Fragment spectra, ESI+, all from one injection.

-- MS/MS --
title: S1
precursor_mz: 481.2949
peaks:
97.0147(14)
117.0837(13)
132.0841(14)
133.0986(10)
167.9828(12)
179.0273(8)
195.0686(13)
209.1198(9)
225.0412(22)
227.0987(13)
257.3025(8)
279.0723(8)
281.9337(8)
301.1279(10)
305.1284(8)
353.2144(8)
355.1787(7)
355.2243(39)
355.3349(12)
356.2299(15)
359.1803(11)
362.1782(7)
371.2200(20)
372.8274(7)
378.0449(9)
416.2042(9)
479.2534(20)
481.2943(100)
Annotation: Best ion formula, uncertain: C28H42NaO5+. This scan alone may not settle the call. Retention time: 7.1 min.

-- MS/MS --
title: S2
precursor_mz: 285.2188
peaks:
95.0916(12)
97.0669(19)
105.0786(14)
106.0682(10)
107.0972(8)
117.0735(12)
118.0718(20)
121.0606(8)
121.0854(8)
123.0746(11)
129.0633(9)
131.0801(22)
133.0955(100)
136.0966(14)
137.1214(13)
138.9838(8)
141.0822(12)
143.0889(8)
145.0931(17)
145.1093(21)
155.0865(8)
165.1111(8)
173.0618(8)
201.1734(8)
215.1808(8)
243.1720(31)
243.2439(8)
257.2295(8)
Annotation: Best ion formula, uncertain: C20H29O+. This scan alone may not settle the call. Much of the strong signal is not assigned to this ion. Retention time: 7.1 min.

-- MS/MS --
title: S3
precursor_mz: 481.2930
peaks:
167.9946(3)
344.7976(2)
355.2220(65) C21H32NaO3+
356.2325(23)
373.2346(3)
481.2913(100)
Annotation: Ion C28H42NaO5+, likely [M+Na]+ of C28H42O5; structure open. This scan alone may not settle the call. Retention time: 7.3 min.
Candidates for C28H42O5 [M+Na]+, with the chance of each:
Chaxine B, CC(C)C(C)C=CC(C)C1CCC2C(=CC(=O)OC3(C)CCC(O)CC3=O)C(=O)CCC21C (0.30)
CC(C)C(C)C=CC(C)C1CCC2C(=CC(=O)OC3CCC(C)(O)C(=O)C3)C(=O)CCC21C (0.03)
none of these (0.67)

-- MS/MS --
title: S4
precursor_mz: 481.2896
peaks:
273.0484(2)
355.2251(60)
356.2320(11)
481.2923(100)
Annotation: Ion C28H42NaO5+, likely [M+Na]+ of C28H42O5; structure open. Class: Prenol lipids. Retention time: 7.3 min.
Candidates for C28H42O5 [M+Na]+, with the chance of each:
Chaxine B, CC(C)C(C)C=CC(C)C1CCC2C(=CC(=O)OC3(C)CCC(O)CC3=O)C(=O)CCC21C (0.41)
CC(C)C(C)C=CC(C)C1CCC2C(=CC(=O)OC3CCC(C)(O)C(=O)C3)C(=O)CCC21C (0.04)
none of these (0.55)

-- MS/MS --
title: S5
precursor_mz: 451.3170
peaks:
109.0982(6)
125.0822(12)
133.0473(8)
150.0627(10)
175.1463(10)
184.0494(6)
191.1752(8)
205.0532(7)
229.1218(18) C15H17O2+
233.0894(7)
233.1530(10) C15H21O2+
259.2409(20)
262.1342(12)
277.2623(10)
287.2793(6)
315.0351(7)
324.2450(16)
325.2089(8)
342.2544(10)
359.2592(10) C23H35O3+
404.2603(8)
405.2098(8)
448.2715(4)
448.3831(6)
449.2132(9)
449.2963(11)
451.3173(100) C28H44NaO3+ (precursor)
Annotation: Best ion formula, uncertain: C28H44NaO3+. Another ion of the same compound would help confirm this. Retention time: 7.4 min.

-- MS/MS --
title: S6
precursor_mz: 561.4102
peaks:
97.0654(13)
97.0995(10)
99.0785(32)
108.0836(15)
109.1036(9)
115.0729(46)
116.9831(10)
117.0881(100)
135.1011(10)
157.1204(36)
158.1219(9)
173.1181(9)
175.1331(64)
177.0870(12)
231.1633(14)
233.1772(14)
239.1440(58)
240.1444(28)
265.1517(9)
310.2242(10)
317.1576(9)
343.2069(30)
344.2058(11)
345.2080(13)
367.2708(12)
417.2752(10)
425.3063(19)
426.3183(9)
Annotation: By mass alone: 135.1011 C6H15O3+, 97.0654 C6H9O+. Retention time: 7.5 min.

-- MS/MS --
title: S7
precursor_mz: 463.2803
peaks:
107.0520(9)
143.0845(6) C11H11+
159.0821(8)
165.0879(7) C8H14NaO2+
167.9913(7)
185.1251(6)
191.1400(7) C11H20NaO+
192.1524(11)
202.0264(5)
219.1289(6)
225.0382(5)
233.1547(5) C15H21O2+
312.2033(4)
313.1156(4)
337.2302(7)
355.2262(42)
356.2277(9)
361.1227(4)
461.3590(6)
463.2795(100) C28H40NaO4+ (precursor)
Annotation: Ion C28H40NaO4+, likely [M+Na]+ of C28H40O4; structure open. This scan alone may not settle the call. Retention time: 7.6 min.
Candidates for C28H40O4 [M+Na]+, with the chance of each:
Jiangxienone, CC(C)C(C)C=CC(C)C1CCC2C(=CC(=O)OC3(C)CCC=CC3=O)C(=O)CCC21C (0.30)
none of these (0.70)

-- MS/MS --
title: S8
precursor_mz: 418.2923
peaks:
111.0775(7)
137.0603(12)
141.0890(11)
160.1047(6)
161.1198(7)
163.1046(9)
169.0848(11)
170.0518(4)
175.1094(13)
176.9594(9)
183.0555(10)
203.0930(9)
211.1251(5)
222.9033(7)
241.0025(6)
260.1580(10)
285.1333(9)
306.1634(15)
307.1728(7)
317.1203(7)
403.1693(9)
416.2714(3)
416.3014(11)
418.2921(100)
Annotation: Best ion formula, uncertain: C23H41NNaO4+. Another ion of the same compound would help confirm this. Retention time: 7.6 min.

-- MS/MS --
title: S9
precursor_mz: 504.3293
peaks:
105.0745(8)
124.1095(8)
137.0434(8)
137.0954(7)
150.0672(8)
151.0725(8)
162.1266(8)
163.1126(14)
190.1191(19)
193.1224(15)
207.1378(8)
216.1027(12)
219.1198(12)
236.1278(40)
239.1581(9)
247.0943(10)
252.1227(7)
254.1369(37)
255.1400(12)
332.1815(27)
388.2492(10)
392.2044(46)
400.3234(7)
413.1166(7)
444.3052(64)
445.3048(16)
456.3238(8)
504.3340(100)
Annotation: Losses from the precursor: CH4S to 456.3238, C2H4O2 to 444.3052. By mass alone: 163.1126 C11H15O+. Retention time: 7.6 min.

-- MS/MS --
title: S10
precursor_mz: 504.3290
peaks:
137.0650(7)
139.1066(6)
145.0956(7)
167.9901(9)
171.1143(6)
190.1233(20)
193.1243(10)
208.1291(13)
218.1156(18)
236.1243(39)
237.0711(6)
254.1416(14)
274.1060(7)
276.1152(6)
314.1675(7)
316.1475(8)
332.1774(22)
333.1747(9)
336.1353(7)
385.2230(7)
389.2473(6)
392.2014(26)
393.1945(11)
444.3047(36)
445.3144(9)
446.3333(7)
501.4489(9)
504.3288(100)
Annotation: By mass alone: 145.0956 C6H13N2O2+. Retention time: 7.7 min.

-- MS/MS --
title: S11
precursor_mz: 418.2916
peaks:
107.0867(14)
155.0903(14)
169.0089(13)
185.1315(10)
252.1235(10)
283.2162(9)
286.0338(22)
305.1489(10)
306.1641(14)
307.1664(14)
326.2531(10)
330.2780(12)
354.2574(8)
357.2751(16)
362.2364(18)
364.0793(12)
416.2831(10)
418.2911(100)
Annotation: Best ion formula, uncertain: C23H41NNaO4+. Another ion of the same compound would help confirm this. Retention time: 7.7 min.

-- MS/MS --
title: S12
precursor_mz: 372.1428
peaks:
121.0626(8)
135.0681(7)
147.1117(8)
149.0934(30)
166.9897(4)
167.9649(7)
167.9853(17)
175.1483(7) C13H19+
191.1332(8)
193.1518(6)
205.1583(5) C14H21O+
229.2238(6)
234.2151(6)
242.1956(6)
260.0193(60) C13H10NOS2+
261.0227(5)
261.1170(4)
263.0166(8)
275.2292(4)
302.2859(5)
316.0021(5)
316.0805(100) C17H18NOS2+
317.0820(14)
318.0800(21)
323.2048(4)
370.2014(4)
370.3078(4)
372.1455(34) C21H26NOS2+ (precursor)
Annotation: Ion C21H26NOS2+, likely [M+H]+ of C21H25NOS2; structure open. Class: Benzothiazoles. This scan alone may not settle the call. Retention time: 7.9 min.
Candidates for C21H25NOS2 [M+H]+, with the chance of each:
CC(C)(C)c1cc(Sc2nc3ccccc3s2)cc(C(C)(C)C)c1O (in silico) (0.08)
CC(C)(C)c1cc(Sc2nc3ccccc3s2)c(O)c(C(C)(C)C)c1 (in silico) (0.04)
none of these (0.88)

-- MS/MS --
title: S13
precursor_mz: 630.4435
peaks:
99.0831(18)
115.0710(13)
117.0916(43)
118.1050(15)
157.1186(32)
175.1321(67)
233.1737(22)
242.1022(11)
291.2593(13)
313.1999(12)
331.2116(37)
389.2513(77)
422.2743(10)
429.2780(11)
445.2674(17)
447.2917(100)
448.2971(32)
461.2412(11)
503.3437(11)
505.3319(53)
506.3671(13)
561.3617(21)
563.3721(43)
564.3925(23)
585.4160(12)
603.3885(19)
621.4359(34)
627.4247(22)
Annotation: By mass alone: 117.0916 C6H13O2+. Retention time: 7.9 min.

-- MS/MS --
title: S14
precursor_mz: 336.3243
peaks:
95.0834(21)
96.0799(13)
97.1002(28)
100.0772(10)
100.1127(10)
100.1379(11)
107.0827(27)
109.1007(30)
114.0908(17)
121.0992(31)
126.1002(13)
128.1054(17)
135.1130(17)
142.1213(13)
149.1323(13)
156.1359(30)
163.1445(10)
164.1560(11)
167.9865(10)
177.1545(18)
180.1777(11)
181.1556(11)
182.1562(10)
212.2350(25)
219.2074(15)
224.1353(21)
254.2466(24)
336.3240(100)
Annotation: Best ion formula, uncertain: C22H42NO+. This scan alone may not settle the call. Retention time: 7.9 min.

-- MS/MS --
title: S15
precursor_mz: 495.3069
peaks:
105.0615(3)
131.0826(9)
145.0631(3)
173.0966(4) C12H13O+
184.0672(7)
186.9556(4)
188.0535(2)
191.0484(3)
191.1382(4)
208.8857(3)
225.1160(3)
245.0991(2)
251.1228(3) C12H20NaO4+
257.1525(2)
263.1310(3)
264.9978(3)
279.8127(3)
309.1935(3)
355.2254(29)
356.2289(6)
381.2866(3)
385.2340(4)
399.2884(4)
409.1868(3)
437.2650(3)
451.3184(6) C28H44NaO3+
452.3040(5)
495.3065(100) C29H44NaO5+ (precursor)
Annotation: Ion C29H44NaO5+, likely [M+Na]+ of C29H44O5; structure open. This scan alone may not settle the call. Retention time: 7.9 min.

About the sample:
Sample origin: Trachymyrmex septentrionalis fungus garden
Instrument: maXis
Material: fungus garden
Extract: DCM:MeOH 2:1
Method: C18 UHPLC, maXis Q-TOF ESI
Study: 20180213 NSF FGA metadata MassIVE
